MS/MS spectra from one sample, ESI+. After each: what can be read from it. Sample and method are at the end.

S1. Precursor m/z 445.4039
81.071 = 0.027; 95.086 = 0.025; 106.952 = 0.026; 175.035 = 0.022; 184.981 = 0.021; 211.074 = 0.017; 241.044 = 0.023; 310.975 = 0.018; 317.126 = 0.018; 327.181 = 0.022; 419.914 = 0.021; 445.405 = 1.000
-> Best ion formula, uncertain: C30H53O2+. Elutes at 6.0 min.

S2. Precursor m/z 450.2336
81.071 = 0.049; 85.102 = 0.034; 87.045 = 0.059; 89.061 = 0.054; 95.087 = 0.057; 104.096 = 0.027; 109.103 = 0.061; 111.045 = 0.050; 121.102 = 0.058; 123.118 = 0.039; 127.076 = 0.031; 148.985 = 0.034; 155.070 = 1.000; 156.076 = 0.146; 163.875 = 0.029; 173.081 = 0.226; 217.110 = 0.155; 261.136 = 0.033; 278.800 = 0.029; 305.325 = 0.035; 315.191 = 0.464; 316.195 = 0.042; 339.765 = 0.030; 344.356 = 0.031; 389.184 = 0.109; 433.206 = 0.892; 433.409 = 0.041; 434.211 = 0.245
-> Losses from the precursor: NH3 to 433.206. Small ions: 173.081 C8H13O4+, 155.070 C8H11O3+. Elutes at 6.1 min.

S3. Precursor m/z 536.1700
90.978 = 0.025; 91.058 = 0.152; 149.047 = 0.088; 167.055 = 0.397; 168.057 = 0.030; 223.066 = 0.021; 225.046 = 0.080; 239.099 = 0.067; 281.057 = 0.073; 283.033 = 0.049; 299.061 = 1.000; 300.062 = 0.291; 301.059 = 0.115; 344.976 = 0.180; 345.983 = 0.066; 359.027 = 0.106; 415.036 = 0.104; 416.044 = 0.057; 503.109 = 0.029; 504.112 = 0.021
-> Reads as siloxane background ion. Elutes at 6.3 min.

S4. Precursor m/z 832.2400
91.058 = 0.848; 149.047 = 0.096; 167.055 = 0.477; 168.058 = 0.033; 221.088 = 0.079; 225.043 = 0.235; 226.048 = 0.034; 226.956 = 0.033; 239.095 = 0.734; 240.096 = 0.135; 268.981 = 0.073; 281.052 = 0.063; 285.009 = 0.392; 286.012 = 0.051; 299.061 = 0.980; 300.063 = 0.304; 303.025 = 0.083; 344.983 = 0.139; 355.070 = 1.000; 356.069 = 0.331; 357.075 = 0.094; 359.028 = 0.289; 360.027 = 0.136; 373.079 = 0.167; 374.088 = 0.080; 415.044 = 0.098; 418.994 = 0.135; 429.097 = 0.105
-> Reads as siloxane background ion. Elutes at 6.3 min.

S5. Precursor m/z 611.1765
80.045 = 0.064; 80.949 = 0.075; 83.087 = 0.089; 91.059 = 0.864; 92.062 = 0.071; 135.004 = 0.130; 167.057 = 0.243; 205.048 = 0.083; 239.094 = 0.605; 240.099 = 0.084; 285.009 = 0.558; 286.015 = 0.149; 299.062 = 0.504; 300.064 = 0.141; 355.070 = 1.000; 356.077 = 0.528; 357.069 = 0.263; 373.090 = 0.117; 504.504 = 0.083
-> Reads as siloxane background ion. Elutes at 6.2 min.

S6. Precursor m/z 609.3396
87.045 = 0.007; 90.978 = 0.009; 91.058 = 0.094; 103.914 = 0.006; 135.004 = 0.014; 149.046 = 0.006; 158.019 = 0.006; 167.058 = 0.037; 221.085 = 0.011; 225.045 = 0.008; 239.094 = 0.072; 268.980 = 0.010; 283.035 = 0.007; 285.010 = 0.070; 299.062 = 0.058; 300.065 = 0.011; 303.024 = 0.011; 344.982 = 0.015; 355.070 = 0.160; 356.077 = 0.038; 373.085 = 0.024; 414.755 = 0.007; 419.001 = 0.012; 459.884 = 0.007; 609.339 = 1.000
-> Reads as siloxane background ion. Elutes at 6.1 min.

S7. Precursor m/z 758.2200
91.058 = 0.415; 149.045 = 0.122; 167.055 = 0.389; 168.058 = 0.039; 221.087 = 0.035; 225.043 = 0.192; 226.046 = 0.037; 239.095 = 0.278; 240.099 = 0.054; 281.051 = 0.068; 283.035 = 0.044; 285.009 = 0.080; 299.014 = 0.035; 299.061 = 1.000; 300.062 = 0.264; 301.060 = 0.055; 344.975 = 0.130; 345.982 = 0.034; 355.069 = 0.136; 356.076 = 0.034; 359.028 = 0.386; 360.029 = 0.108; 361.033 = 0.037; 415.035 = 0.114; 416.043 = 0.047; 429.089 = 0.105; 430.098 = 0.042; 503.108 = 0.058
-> Reads as siloxane background ion. Elutes at 6.1 min.

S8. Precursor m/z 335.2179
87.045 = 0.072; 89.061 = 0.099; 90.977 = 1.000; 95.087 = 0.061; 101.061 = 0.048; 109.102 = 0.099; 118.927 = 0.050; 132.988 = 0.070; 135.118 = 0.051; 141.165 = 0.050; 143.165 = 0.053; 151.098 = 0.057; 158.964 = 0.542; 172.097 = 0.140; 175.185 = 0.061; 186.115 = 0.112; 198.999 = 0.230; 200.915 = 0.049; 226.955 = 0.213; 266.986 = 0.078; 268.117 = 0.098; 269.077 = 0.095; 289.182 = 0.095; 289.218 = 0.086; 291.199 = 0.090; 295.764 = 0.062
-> Small ions: 172.097 C8H14NO3+, 151.098 C7H11N4+. Elutes at 6.3 min.

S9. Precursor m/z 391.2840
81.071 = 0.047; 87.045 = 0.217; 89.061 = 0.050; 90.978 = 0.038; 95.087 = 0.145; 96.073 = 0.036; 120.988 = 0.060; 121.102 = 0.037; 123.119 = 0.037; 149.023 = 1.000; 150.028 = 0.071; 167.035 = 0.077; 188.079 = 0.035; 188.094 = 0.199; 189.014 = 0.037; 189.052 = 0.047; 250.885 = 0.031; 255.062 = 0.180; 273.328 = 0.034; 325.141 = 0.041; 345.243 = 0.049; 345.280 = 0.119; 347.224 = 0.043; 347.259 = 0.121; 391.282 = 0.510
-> Candidate ion formulas, none certain: C24H39O4+ (31% of fragment height). If C24H39O4+: main product ions: 347.259 C22H35O3+, 345.280 C23H37O2+, 345.243 C22H33O3+, 149.023 C8H5O3+, 81.071 C6H9+. Losses from the precursor: CH2O2 to 345.280. Elutes at 6.0 min.

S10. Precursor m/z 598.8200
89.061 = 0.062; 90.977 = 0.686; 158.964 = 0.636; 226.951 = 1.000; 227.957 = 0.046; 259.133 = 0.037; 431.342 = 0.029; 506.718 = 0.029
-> Reads as inorganic or metal-containing ion. Elutes at 6.1 min.

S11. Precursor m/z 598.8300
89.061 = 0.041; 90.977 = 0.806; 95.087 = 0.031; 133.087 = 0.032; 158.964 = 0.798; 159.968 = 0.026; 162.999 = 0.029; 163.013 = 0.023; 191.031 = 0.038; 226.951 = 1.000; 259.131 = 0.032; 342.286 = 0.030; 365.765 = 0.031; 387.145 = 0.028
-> Reads as inorganic or metal-containing ion. Elutes at 6.3 min.

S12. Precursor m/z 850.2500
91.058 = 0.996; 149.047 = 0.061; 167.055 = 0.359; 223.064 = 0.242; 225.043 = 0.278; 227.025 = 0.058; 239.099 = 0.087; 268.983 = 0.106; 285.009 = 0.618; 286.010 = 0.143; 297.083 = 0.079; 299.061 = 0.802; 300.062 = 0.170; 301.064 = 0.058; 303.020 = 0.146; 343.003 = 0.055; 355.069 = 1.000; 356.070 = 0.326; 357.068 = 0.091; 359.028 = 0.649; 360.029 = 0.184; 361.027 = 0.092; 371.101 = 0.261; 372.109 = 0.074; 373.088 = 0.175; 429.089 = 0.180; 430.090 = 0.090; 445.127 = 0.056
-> Reads as siloxane background ion. Elutes at 6.2 min.

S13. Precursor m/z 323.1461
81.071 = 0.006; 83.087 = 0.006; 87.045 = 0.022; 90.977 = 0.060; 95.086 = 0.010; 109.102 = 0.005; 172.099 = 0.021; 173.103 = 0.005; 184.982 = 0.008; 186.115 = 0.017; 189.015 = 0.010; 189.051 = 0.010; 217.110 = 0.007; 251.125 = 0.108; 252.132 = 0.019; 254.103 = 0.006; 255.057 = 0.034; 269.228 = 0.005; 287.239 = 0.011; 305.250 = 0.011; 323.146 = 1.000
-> Ion formula C15H24NaO6+; adduct and structure open. This ion alone may not settle the call. Elutes at 6.3 min.

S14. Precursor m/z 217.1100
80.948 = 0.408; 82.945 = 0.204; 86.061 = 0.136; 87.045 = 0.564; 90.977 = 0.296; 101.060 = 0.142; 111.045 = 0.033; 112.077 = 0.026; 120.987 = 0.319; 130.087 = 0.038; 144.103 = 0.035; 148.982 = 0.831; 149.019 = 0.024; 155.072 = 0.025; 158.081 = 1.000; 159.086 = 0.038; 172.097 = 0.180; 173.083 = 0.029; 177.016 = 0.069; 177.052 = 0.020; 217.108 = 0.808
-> Small ions: 86.061 C4H8NO+. Elutes at 6.3 min.

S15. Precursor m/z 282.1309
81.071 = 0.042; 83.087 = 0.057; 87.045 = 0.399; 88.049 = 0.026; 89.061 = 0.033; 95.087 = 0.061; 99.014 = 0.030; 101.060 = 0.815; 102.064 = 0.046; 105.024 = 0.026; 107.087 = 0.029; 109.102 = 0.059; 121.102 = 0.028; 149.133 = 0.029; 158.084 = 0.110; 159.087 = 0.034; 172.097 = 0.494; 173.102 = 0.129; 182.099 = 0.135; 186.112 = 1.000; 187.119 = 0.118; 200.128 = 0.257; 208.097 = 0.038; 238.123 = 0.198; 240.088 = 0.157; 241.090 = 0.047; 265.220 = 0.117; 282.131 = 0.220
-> Small ions: 172.097 C8H14NO3+, 101.060 C5H9O2+. Elutes at 6.3 min.

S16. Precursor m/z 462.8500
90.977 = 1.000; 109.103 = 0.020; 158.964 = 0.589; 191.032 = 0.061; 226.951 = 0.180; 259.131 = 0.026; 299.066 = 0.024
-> Probably not a sample metabolite as such: salt cluster ion, C4H8O10Cl2Na6K+. Elutes at 6.2 min.

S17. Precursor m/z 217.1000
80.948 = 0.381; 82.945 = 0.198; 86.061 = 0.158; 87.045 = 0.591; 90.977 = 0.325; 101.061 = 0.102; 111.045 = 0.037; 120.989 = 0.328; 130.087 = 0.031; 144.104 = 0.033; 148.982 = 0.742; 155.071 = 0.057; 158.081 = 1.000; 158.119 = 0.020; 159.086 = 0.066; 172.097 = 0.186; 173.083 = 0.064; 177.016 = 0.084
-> Small ions: 87.045 C4H7O2+. Elutes at 6.2 min.

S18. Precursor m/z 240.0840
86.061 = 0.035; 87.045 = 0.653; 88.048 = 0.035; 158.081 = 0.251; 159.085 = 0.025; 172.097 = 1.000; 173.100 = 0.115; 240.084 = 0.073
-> Candidate ion formulas, none certain: C9H15NNaO5+ (77% of fragment height). Small ions: 172.097 C8H14NO3+, 158.081 C7H12NO3+, 87.045 C4H7O2+. Elutes at 6.3 min.

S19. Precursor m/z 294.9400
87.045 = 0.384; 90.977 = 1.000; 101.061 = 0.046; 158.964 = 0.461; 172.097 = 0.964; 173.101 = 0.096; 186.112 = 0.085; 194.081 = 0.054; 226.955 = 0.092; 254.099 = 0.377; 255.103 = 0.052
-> Reads as inorganic or metal-containing ion. Elutes at 6.1 min.

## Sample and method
Instrument: Q-Exactive
Preparation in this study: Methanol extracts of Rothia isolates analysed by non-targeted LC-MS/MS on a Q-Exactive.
Run type: medium control
Extract: methanol
Data set: Rothia Isolates
Keywords: Metabolic profile, Rothia, Valinomycin, non-targeted LC-MS/MS
